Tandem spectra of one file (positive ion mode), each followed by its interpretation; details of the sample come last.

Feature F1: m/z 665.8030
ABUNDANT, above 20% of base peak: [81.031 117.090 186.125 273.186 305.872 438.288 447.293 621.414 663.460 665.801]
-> Likely inorganic or metal-containing ion. A better scan would help confirm this. (p = 0.75). RT = 9.9 min

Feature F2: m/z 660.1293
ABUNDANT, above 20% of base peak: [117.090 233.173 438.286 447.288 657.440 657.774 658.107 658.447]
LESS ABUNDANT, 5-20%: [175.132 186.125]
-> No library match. No confident formula. By mass alone: 117.090 C6H13O2+. RT = 9.9 min

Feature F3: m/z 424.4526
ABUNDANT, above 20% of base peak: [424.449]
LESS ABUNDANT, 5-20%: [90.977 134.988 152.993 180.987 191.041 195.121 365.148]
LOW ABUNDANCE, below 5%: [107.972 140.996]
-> Ion formula probably C28H58NO+. A better scan would help confirm this. RT = 9.9 min

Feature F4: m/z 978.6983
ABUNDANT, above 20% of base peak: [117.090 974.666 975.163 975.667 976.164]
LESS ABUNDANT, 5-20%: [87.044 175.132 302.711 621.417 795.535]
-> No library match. No confident formula. By mass alone: 87.044 C4H7O2+. RT = 10.0 min

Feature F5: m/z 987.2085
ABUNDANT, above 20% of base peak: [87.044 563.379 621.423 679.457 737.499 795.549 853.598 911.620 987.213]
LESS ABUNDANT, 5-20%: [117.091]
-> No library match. No confident formula. By mass alone: 117.091 C6H13O2+, 87.044 C4H7O2+. RT = 10.0 min

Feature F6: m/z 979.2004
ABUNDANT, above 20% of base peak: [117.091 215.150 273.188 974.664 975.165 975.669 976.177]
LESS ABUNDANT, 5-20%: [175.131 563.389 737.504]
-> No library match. No confident formula. RT = 10.0 min

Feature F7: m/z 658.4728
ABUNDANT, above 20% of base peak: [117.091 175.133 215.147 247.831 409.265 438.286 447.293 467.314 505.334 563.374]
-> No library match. No confident formula. By mass alone: 117.091 C6H13O2+. RT = 10.0 min

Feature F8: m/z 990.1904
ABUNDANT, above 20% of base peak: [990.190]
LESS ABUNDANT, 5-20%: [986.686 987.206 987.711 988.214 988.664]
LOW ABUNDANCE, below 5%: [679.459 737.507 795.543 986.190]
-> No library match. No confident formula. RT = 10.0 min

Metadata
Species: Homo sapiens
Instrument: maXis
Material: feces
Dataset: Danone fermentation study
Tags: fecal, fermentation, fermented foods
